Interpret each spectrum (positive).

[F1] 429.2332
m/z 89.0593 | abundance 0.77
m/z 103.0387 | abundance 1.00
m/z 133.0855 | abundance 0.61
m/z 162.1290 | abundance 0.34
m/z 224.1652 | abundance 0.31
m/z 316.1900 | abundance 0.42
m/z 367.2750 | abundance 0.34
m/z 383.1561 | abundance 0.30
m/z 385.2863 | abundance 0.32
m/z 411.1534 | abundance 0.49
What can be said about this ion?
Ion formula probably C18H37O11+. RT = 3.5 min

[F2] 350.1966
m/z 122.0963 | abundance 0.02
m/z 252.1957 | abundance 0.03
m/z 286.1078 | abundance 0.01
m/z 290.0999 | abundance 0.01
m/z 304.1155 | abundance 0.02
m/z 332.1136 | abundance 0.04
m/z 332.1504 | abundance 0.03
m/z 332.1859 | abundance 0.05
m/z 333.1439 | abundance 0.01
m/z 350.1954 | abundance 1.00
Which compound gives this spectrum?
Mass differences fit H2O to 332.1859. Fragments with one fitting formula: 122.0963 C8H12N+. RT = 3.2 min

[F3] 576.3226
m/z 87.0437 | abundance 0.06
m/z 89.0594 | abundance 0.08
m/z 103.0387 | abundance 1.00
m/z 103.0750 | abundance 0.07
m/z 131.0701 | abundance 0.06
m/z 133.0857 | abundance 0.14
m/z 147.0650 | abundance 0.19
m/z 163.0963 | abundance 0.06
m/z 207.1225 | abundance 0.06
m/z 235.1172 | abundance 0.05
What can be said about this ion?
Tentatively COC(=O)CCOCCOCCOCCOCCOCCOCCOCCOCCOCCOCC(=O)O or a related isomer (C24H46O14, [M+NH4]+). (p = 0.50). RT = 4.0 min.
Ranked candidates for C24H46O14 [M+NH4]+: COC(=O)CCOCCOCCOCCOCCOCCOCCOCCOCCOCCOCC(=O)O, p=0.27 | O=CCOCCOCCOCCOCCOCCOCCOCCOCCOCCOCCOCC(=O)O, p=0.14 | CC(=O)OCCOCCOCCOCCOCCOCCOCCOCCOCCOCCOCC(=O)O, p=0.14 | COC(=O)COCCOCCOCCOCCOCCOCCOCCOCCOCCOCC(=O)OC, p=0.04 | none of these, p=0.41
Annotated peaks: 235.1172: C10H19O6+ | 207.1225: C9H19O5+ | 163.0963: C7H15O4+ | 147.0650: C6H11O4+ | 133.0857: C6H13O3+ | 131.0701: C6H11O3+ | 103.0750: C5H11O2+ | 103.0387: C4H7O3+ | 89.0594: C4H9O2+ | 87.0437: C4H7O2+

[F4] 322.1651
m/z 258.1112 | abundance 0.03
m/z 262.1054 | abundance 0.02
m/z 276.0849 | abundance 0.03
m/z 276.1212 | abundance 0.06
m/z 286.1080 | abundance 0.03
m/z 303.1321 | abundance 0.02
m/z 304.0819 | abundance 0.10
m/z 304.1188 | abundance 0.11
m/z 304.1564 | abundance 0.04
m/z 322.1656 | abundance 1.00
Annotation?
Ion formula probably C17H24NO5+. The call may need more than this one scan. RT = 2.9 min

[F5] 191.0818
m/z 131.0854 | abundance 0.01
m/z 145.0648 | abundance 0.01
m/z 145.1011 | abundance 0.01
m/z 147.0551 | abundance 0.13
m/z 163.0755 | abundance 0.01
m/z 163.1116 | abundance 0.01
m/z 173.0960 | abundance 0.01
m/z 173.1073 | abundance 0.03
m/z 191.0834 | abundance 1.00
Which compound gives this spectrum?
Formula candidates: C10H11N2O2+ 0.49. RT = 3.1 min

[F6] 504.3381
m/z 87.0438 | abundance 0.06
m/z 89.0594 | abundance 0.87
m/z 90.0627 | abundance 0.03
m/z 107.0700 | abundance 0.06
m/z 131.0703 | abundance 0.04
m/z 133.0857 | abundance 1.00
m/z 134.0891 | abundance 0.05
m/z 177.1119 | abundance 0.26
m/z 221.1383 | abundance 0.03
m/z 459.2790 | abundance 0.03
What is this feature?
Tentatively CCOCCOCCOCCOCCOCCOCCOCCOCCOCCOCCO (C22H46O11, [M+NH4]+). Class: Organooxygen compounds. (p = 0.64). RT = 3.7 min.
Ranked candidates for C22H46O11 [M+NH4]+: CCOCCOCCOCCOCCOCCOCCOCCOCCOCCOCCO, p=0.64 | OCCOCCOCCOCCOCCCCOCCOCCOCCOCCOCCO, p=0.03 | none of these, p=0.33
Annotated peaks: 177.1119: C8H17O4+ | 133.0857: C6H13O3+ | 107.0700: C4H11O3+ | 89.0594: C4H9O2+ | 87.0438: C4H7O2+

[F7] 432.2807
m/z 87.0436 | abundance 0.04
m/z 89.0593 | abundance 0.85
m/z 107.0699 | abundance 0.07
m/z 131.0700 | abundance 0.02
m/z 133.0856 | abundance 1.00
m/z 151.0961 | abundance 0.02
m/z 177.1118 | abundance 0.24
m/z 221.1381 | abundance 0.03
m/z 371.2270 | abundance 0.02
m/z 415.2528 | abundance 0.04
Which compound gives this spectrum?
[M+NH4]+ of C18H38O10, probably Nonaethylene glycol, OCCOCCOCCOCCOCCOCCOCCOCCOCCO. Class: Organooxygen compounds. (p = 0.88). RT = 3.5 min.
Ranked candidates for C18H38O10 [M+NH4]+: Nonaethylene glycol, OCCOCCOCCOCCOCCOCCOCCOCCOCCO, p=0.88 | none of these, p=0.12
Annotated peaks: 415.2528: C18H39O10+ (loss of NH3) | 177.1118: C8H17O4+ | 133.0856: C6H13O3+ | 107.0699: C4H11O3+ | 89.0593: C4H9O2+ | 87.0436: C4H7O2+

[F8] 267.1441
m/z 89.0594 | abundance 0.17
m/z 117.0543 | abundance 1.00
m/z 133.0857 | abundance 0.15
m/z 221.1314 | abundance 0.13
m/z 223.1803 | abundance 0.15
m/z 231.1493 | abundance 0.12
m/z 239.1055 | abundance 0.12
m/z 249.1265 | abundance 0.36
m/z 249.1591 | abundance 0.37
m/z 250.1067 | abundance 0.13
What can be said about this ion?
Ion C11H23O7+, likely [M+H]+ of C11H22O7; structure open. RT = 3.1 min

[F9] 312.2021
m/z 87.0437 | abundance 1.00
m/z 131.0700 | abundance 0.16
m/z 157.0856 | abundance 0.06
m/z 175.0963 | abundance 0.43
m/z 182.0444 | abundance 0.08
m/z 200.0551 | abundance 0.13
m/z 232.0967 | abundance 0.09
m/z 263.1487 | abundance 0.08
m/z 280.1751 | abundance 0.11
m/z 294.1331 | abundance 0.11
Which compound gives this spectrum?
Ion C13H30NO7+, likely [M+NH4]+ of C13H26O7; structure open. A better scan would help confirm this. (p = 0.89). RT = 3.6 min.
Annotated peaks: 280.1751: C12H26NO6+ (loss of CH4O) | 263.1487: C12H23O6+ (loss of CH7NO) | 157.0856: C8H13O3+ | 131.0700: C6H11O3+ | 87.0437: C4H7O2+

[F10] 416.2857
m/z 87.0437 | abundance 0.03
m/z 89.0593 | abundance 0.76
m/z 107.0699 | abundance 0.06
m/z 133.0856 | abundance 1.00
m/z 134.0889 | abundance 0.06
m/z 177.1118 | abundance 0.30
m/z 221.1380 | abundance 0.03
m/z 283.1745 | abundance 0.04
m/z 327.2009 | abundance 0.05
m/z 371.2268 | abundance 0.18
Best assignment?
Ion C18H42NO9+, likely [M+NH4]+ of C18H38O9; structure open. (p = 0.84). RT = 3.2 min.
Ranked candidates for C18H38O9 [M+NH4]+: 3,6,9,12,15,18,21,24-octaoxahexacosan-1-ol, CCOCCOCCOCCOCCOCCOCCOCCOCCO, p=0.41 | none of these, p=0.59
Annotated peaks: 371.2268: C16H35O9+ (loss of C2H7N) | 327.2009: C14H31O8+ (loss of C4H11NO) | 283.1745: C12H27O7+ | 177.1118: C8H17O4+ | 133.0856: C6H13O3+ | 107.0699: C4H11O3+ | 89.0593: C4H9O2+

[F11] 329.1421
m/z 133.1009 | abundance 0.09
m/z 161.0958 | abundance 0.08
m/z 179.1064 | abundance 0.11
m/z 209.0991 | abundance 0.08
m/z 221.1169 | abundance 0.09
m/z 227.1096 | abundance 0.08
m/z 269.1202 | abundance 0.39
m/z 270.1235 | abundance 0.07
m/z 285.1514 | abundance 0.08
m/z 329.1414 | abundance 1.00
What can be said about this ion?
Formula candidates: C16H25O5S+ 0.74. Top candidate: [M+H]+ of C16H24O5S. Under C16H25O5S+: main product ions: 285.1514 C15H25O3S+, 269.1202 C14H21O3S+, 227.1096 C12H19O2S+, 221.1169 C13H17O3+, 209.0991 C12H17OS+, 179.1064 C11H15O2+, 161.0958 C11H13O+, 133.1009 C10H13+. Mass differences fit CO2 to 285.1514, C2H4O2 to 269.1202. RT = 3.1 min

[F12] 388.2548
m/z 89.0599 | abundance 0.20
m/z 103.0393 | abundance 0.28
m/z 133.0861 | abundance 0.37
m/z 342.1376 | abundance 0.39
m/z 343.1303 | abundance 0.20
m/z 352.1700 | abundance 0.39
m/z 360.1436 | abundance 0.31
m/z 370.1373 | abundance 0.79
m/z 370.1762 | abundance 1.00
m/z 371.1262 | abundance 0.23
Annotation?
Ion formula probably C16H38NO9+. A better scan would help confirm this. RT = 3.0 min

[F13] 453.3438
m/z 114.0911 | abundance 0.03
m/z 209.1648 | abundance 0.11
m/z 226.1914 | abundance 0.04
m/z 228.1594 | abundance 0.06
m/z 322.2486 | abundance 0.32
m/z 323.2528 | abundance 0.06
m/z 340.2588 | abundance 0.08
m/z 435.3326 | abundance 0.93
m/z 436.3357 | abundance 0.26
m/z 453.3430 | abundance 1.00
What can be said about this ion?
Tentatively O=C1CCCCCNC(=O)CCCCCNC(=O)CCCCCNC(=O)CCCCCN1 (C24H44N4O4, [M+H]+). Class: Lactams. (p = 0.65). RT = 3.9 min.
Ranked candidates for C24H44N4O4 [M+H]+: O=C1CCCCCNC(=O)CCCCCNC(=O)CCCCCNC(=O)CCCCCN1, p=0.65 | none of these, p=0.35
Annotated peaks: 453.3430: precursor | 435.3326: C24H43N4O3+ (loss of H2O) | 340.2588: C18H34N3O3+ | 322.2486: C18H32N3O2+ | 228.1594: C12H22NO3+ | 209.1648: C12H21N2O+

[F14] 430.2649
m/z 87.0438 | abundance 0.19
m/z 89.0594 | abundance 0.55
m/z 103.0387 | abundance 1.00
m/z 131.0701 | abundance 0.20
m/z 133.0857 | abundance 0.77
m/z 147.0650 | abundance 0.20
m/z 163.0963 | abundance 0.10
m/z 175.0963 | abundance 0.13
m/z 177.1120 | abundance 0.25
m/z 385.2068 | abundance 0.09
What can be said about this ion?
Tentatively CCOC(=O)COCCOCCOCCOCCOCCOCCOCCO (C18H36O10, [M+NH4]+). (p = 0.68). RT = 3.3 min.
Ranked candidates for C18H36O10 [M+NH4]+: CCOC(=O)COCCOCCOCCOCCOCCOCCOCCO, p=0.68 | COC(=O)CCOCCOCCOCCOCCOCCOCCOCCO, p=0.05 | none of these, p=0.27
Annotated peaks: 177.1120: C8H17O4+ | 175.0963: C8H15O4+ | 163.0963: C7H15O4+ | 147.0650: C6H11O4+ | 133.0857: C6H13O3+ | 131.0701: C6H11O3+ | 103.0387: C4H7O3+ | 89.0594: C4H9O2+ | 87.0438: C4H7O2+

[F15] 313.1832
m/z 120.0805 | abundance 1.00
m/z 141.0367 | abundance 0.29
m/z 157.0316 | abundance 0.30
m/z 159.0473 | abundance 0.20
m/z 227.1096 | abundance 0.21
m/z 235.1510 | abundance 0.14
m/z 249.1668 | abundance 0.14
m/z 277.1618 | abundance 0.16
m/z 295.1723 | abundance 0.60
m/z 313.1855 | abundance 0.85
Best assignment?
Mass differences fit H2O to 295.1723, 2 H2O to 277.1618, CH2O2 + H2O to 249.1668. RT = 3.9 min

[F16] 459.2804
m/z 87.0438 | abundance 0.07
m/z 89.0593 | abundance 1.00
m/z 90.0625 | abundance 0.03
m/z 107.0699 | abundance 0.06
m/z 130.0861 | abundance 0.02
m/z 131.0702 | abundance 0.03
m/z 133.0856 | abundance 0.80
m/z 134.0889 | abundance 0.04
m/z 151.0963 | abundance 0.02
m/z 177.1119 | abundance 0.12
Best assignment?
[M+H]+ of C20H42O11, probably decaethylene glycol, OCCOCCOCCOCCOCCOCCOCCOCCOCCOCCO. (p = 0.70). RT = 3.7 min.
Ranked candidates for C20H42O11 [M+H]+: decaethylene glycol, OCCOCCOCCOCCOCCOCCOCCOCCOCCOCCO, p=0.70 | none of these, p=0.30
Annotated peaks: 177.1119: C8H17O4+ | 133.0856: C6H13O3+ | 107.0699: C4H11O3+ | 89.0593: C4H9O2+ | 87.0438: C4H7O2+

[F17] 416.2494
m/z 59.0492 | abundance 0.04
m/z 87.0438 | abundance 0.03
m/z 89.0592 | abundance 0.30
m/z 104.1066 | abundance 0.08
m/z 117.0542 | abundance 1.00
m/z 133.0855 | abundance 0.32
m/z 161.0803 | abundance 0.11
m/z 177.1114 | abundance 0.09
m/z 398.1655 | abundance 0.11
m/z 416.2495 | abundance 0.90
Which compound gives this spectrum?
Tentatively COC(=O)COCCOCCOCCOCCOCCOCCOCCO (C17H34O10, [M+NH4]+). (p = 0.69). RT = 3.9 min.
Ranked candidates for C17H34O10 [M+NH4]+: COC(=O)COCCOCCOCCOCCOCCOCCOCCO, p=0.69 | O=C(O)CCOCCOCCOCCOCCOCCOCCOCCO, p=0.04 | none of these, p=0.27
Annotated peaks: 416.2495: precursor | 177.1114: C8H17O4+ | 161.0803: C7H13O4+ | 133.0855: C6H13O3+ | 117.0542: C5H9O3+ | 89.0592: C4H9O2+

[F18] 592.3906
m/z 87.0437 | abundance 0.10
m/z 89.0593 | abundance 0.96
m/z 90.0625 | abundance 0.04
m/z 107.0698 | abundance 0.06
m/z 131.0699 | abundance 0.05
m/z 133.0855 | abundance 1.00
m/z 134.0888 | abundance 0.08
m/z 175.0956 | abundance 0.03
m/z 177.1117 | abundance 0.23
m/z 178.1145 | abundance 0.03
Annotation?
Ion C26H58NO13+, likely [M+NH4]+ of C26H54O13; structure open. (p = 0.77). RT = 4.0 min.
Ranked candidates for C26H54O13 [M+NH4]+: CCOCCOCCOCCOCCOCCOCCOCCOCCOCCOCCOCCOCCO, p=0.43 | OCCOCCOCCOCCOCCOCCCCOCCOCCOCCOCCOCCOCCO, p=0.05 | none of these, p=0.52
Annotated peaks: 177.1117: C8H17O4+ | 133.0855: C6H13O3+ | 131.0699: C6H11O3+ | 107.0698: C4H11O3+ | 89.0593: C4H9O2+ | 87.0437: C4H7O2+

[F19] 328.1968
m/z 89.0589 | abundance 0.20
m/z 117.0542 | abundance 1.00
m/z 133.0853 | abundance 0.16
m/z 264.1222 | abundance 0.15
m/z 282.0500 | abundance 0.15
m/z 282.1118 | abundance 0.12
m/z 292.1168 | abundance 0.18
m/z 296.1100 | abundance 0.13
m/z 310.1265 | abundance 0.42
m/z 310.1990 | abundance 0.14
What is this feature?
Fragments with one fitting formula: 133.0853 C6H13O3+, 117.0542 C5H9O3+. Possible markers: 133.0853 (polyethylene glycol unit). RT = 3.4 min

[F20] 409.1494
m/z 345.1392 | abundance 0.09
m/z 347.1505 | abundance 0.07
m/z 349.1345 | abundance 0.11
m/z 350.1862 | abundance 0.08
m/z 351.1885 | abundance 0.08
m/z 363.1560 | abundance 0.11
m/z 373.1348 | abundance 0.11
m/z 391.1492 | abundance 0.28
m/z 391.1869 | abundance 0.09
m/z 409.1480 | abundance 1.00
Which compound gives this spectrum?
Ion formula C20H25O9+; adduct and structure open. A better scan would help confirm this. RT = 3.6 min

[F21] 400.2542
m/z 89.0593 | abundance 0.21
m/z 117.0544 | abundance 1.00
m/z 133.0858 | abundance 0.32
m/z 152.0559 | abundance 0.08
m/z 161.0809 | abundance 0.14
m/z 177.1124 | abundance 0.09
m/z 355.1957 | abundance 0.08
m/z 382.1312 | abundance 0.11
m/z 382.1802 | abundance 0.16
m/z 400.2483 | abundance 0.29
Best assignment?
Ion C17H38NO9+, likely [M+NH4]+ of C17H34O9; structure open. (p = 0.83). RT = 3.7 min.
Ranked candidates for C17H34O9 [M+NH4]+: CCOCCOCCOCCOCCOCCOCCOCC(=O)OC, p=0.50 | CCOC(=O)CCOCCOCCOCCOCCOCCOCCO, p=0.14 | none of these, p=0.36
Annotated peaks: 400.2483: precursor | 355.1957: C15H31O9+ (loss of C2H7N) | 177.1124: C8H17O4+ | 161.0809: C7H13O4+ | 133.0858: C6H13O3+ | 117.0544: C5H9O3+ | 89.0593: C4H9O2+

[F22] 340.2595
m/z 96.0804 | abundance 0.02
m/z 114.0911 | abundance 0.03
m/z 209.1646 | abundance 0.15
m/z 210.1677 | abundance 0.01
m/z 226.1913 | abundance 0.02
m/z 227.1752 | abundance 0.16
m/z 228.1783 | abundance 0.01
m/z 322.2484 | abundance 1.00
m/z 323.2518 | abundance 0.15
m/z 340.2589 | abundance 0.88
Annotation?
[M+H]+ of C18H33N3O3, probably O=C1CCCCCNC(=O)CCCCCNC(=O)CCCCCN1. (p = 0.75). RT = 3.3 min.
Ranked candidates for C18H33N3O3 [M+H]+: O=C1CCCCCNC(=O)CCCCCNC(=O)CCCCCN1, p=0.75 | none of these, p=0.25
Annotated peaks: 340.2589: precursor | 322.2484: C18H32N3O2+ (loss of H2O) | 227.1752: C12H23N2O2+ | 209.1646: C12H21N2O+

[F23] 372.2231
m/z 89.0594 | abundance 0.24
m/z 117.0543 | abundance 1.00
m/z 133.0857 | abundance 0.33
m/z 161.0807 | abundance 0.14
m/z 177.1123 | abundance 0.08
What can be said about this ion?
Formula candidates: C15H34NO9+ 0.84. Under C15H34NO9+: fragments: 177.1123 C8H17O4+, 161.0807 C7H13O4+, 133.0857 C6H13O3+, 117.0543 C5H9O3+, 89.0594 C4H9O2+. RT = 3.7 min

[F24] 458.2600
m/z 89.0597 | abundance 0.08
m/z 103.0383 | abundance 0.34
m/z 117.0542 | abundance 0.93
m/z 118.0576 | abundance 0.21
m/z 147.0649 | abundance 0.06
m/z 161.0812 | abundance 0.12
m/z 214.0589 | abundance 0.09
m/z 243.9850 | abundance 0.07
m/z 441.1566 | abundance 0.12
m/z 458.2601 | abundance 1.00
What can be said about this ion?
Ion formula probably C19H40NO11+. A better scan would help confirm this. (p = 0.69). RT = 4.0 min.
Ranked candidates: NOCCOCCOCCOCCOCCOCCOCCOCCOCCC(=O)O as [M+H]+, p=0.08 | COC(=O)COCCOCCOCCOCCOCCOCCOCCOC(C)=O as [M+NH4]+, p=0.03 | none of these, p=0.89
Annotated peaks: 458.2601: precursor | 161.0812: C7H13O4+ | 147.0649: C6H11O4+ | 117.0542: C5H9O3+ | 103.0383: C4H7O3+ | 89.0597: C4H9O2+

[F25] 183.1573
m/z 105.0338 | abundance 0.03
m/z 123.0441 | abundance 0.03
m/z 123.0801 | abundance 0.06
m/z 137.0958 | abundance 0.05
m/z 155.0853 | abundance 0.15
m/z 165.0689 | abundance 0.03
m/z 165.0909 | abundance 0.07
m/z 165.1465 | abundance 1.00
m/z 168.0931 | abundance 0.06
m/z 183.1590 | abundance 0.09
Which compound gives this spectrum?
Mass differences fit H2O to 165.1465. RT = 3.1 min

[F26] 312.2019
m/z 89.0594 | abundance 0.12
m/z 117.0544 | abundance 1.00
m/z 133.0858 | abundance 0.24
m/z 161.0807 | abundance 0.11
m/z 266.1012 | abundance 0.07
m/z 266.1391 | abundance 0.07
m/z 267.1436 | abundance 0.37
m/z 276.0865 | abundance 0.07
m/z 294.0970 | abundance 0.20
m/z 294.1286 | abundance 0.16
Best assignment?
Ion C13H30NO7+, likely [M+NH4]+ of C13H26O7; structure open. A better scan would help confirm this. (p = 0.91). RT = 3.0 min.
Ranked candidates for C13H26O7 [M+NH4]+: CCOCCOCCOCCOCCOCC(=O)OC, p=0.10 | none of these, p=0.90
Annotated peaks: 267.1436: C11H23O7+ (loss of C2H7N) | 161.0807: C7H13O4+ | 133.0858: C6H13O3+ | 117.0544: C5H9O3+ | 89.0594: C4H9O2+

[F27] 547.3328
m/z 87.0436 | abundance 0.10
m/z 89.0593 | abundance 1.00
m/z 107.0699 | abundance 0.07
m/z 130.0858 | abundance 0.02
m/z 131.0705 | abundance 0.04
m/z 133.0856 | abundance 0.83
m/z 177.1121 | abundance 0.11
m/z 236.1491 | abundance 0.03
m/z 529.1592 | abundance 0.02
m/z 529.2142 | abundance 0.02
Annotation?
[M+H]+ of C24H50O13, probably dodecaethylene glycol, OCCOCCOCCOCCOCCOCCOCCOCCOCCOCCOCCOCCO. (p = 0.84). RT = 4.0 min.
Ranked candidates for C24H50O13 [M+H]+: dodecaethylene glycol, OCCOCCOCCOCCOCCOCCOCCOCCOCCOCCOCCOCCO, p=0.84 | none of these, p=0.16
Annotated peaks: 177.1121: C8H17O4+ | 133.0856: C6H13O3+ | 107.0699: C4H11O3+ | 89.0593: C4H9O2+ | 87.0436: C4H7O2+

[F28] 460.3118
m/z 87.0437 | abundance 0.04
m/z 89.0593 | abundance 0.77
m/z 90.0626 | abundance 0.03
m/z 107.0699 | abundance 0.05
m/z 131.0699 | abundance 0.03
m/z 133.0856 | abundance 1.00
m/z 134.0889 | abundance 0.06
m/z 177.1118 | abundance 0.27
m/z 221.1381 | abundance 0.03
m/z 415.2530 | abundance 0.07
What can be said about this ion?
Tentatively PEG-10EO, CCOCCOCCOCCOCCOCCOCCOCCOCCOCCO (C20H42O10, [M+NH4]+). (p = 0.55). RT = 3.5 min.
Ranked candidates for C20H42O10 [M+NH4]+: PEG-10EO, CCOCCOCCOCCOCCOCCOCCOCCOCCOCCO, p=0.55 | none of these, p=0.45
Annotated peaks: 415.2530: C18H39O10+ (loss of C2H7N) | 177.1118: C8H17O4+ | 133.0856: C6H13O3+ | 107.0699: C4H11O3+ | 89.0593: C4H9O2+ | 87.0437: C4H7O2+

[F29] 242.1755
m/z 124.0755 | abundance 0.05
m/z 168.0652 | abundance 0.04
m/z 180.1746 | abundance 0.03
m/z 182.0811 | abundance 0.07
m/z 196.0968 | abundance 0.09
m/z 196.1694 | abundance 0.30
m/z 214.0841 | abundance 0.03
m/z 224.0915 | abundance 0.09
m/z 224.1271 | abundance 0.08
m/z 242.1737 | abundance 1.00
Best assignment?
Ion formula C13H24NO3+; adduct and structure open. A better scan would help confirm this. RT = 3.2 min

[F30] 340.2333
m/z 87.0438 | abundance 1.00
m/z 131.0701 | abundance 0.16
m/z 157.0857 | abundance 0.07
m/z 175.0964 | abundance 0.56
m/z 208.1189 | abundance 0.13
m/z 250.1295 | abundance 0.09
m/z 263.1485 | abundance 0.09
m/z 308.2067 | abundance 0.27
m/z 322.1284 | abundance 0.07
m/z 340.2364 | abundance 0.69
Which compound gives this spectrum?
Formula candidates: C15H34NO7+ 0.42. Mass differences fit CH4O to 308.2067. Fragments with one fitting formula: 131.0701 C6H11O3+, 87.0438 C4H7O2+. RT = 3.6 min

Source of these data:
Source given for the study: environmental samples
Instrument: LTQ Orbitrap Elite
Sample metadata: method: LC-MS/MS positive mode, LTQ Orbitrap Elite; extract: PPL solid-phase extraction; setting: surf zone; latitude and longitude as deposited: 32.87 N, 117.26 W; material: seawater or river water
Project: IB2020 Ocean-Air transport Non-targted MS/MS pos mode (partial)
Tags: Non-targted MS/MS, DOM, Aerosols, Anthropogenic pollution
